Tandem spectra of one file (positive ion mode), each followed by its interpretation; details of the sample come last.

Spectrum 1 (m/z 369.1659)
m/z 166.0865 : 190 "C9H12NO2+" | 210.0763 : 999 "C10H12NO4+" | 211.0798 : 63 | 279.1705 : 23 | 323.1605 : 82 "C16H23N2O5+ (loss of CH2O2)" | 325.1761 : 119 "C16H25N2O5+ (loss of CO2)".
Assignment: Likely formula C17H24N2O7 ([M+H]+, ion C17H25N2O7+). Confidence 0.89. Retention time: 4.0 min.

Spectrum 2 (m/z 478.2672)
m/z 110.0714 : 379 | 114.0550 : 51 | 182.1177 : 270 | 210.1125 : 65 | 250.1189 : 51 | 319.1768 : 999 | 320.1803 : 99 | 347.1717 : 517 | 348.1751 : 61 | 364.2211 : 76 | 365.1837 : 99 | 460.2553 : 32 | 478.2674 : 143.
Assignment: Low-mass fragments fit 114.0550 C5H8NO2+, 110.0714 C5H8N3+. Retention time: 4.1 min.

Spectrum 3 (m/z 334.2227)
m/z 101.0598 : 407 "C5H9O2+" | 109.0649 : 253 "C7H9O+" | 111.0806 : 308 "C7H11O+" | 113.0598 : 999 "C6H9O2+" | 115.0755 : 383 "C6H11O2+" | 121.0261 : 345 | 123.0806 : 266 "C8H11O+" | 130.0653 : 125 | 131.0705 : 129 "C6H11O3+" | 137.0961 : 158 "C9H13O+" | 139.0755 : 169 "C8H11O2+" | 169.0862 : 384 "C9H13O3+" | 250.1052 : 243 | 294.0947 : 170.
Assignment: Likely formula C16H28O6 ([M+NH4]+, ion C16H32NO6+). Confidence 0.82. Retention time: 4.1 min.

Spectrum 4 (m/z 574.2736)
m/z 120.0809 : 696 | 162.0915 : 681 "C10H12NO+" | 261.1600 : 161 "C15H21N2O2+" | 263.1546 : 140 "C18H19N2+" | 265.1549 : 372 "C14H21N2O3+" | 267.1494 : 532 "C17H19N2O+" | 291.1494 : 208 "C19H19N2O+" | 295.1441 : 215 "C18H19N2O2+" | 309.1600 : 999 "C19H21N2O2+" | 319.1445 : 158 "C20H19N2O2+" | 337.1548 : 220 "C20H21N2O3+" | 345.1598 : 150 | 393.1813 : 208 "C23H25N2O4+" | 461.2741 : 138.
Assignment: Likely formula C29H39N3O9 ([M+H]+, ion C29H40N3O9+). Confidence 0.87. Retention time: 4.0 min.

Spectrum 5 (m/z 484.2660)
m/z 120.0808 : 172 | 166.0863 : 46 "C9H12NO2+" | 182.1176 : 81 "C10H16NO2+" | 189.0759 : 999 "C8H13O5+" | 216.1020 : 114 "C13H14NO2+" | 244.0969 : 169 "C14H14NO3+" | 256.1544 : 234 "C13H22NO4+" | 274.1651 : 103 "C13H24NO5+" | 290.1388 : 478 "C16H20NO4+" | 302.1600 : 141 "C14H24NO6+" | 308.1494 : 94 "C16H22NO5+" | 329.1862 : 106 | 336.1443 : 214 "C17H22NO6+" | 375.1917 : 153 "C20H27N2O5+".
Assignment: Ion formula probably C23H38N3O8+. This ion alone may not settle the call. Confidence 0.84. Retention time: 4.1 min.

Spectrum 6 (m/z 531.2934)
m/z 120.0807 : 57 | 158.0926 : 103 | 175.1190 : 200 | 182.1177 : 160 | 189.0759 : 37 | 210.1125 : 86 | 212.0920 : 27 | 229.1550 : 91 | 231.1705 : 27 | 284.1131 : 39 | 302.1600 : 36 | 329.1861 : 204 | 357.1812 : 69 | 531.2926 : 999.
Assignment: Low-mass fragments fit 158.0926 C6H12N3O2+. Formula candidates: C26H39N6O6+ (97% of fragment height). Retention time: 4.1 min.

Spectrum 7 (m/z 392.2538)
m/z 120.0808 : 710 | 121.0841 : 27 | 132.1019 : 30 | 233.1649 : 999 "C14H21N2O+" | 234.1684 : 78 | 245.1861 : 110 "C12H25N2O3+" | 261.1599 : 145 "C15H21N2O2+".
Assignment: Tentatively Phe-Leu-Leu, CC(C)CC(NC(=O)C(CC(C)C)NC(=O)C(N)Cc1ccccc1)C(=O)O or a related isomer (C21H33N3O4, [M+H]+). Likely class: Polypeptides. Confidence 0.53. Retention time: 4.0 min.
Candidates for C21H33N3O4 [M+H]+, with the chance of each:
  Phe-Leu-Leu, CC(C)CC(NC(=O)C(CC(C)C)NC(=O)C(N)Cc1ccccc1)C(=O)O, p=0.34
  Phe-Leu-Ile, CCC(C)C(NC(=O)C(CC(C)C)NC(=O)C(N)Cc1ccccc1)C(=O)O, p=0.14
  Phe-Ile-Leu, CCC(C)C(NC(=O)C(N)Cc1ccccc1)C(=O)NC(CC(C)C)C(=O)O, p=0.08
  Phe-Ile-Ile, CCC(C)C(NC(=O)C(NC(=O)C(N)Cc1ccccc1)C(C)CC)C(=O)O, p=0.05
  not listed, p=0.39

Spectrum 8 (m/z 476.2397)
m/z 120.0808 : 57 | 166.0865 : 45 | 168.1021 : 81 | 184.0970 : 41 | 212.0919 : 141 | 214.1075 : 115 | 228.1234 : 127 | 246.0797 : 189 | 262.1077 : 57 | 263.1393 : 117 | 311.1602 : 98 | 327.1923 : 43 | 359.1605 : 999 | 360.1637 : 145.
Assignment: Formula candidates: C24H34N3O7+ (91% of fragment height). Retention time: 4.0 min.

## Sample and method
Species: Mitsuaria sp. BK037
Instrument: Q Exactive
Sample: material: culture supernatant; extract: methanol-water (1:1); medium: R2A; strain: Mitsuaria sp. BK037; method: C18 reverse phase, positive mode, Q Exactive
Data set: Populus trees 153 microbial isolates
Accession: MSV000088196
